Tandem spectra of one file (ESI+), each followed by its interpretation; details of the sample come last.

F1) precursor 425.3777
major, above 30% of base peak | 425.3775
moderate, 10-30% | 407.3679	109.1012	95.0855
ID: The ion is C30H49O+. A better scan would help confirm this. Estimated probability 0.97.
Peaks:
- 425.3775 C30H49O+ precursor
- 407.3679 C30H47+
- 109.1012 C8H13+
- 95.0855 C7H11+

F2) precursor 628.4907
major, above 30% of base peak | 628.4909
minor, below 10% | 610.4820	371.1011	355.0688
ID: The ion is C37H67NNaO5+. This ion alone may not settle the call.

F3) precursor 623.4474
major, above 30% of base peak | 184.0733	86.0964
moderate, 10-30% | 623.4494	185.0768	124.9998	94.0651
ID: The ion is C32H65NO8P+. Class: Glycerophospholipids. The selected precursor is its M+1 isotope peak. Estimated probability 0.98.
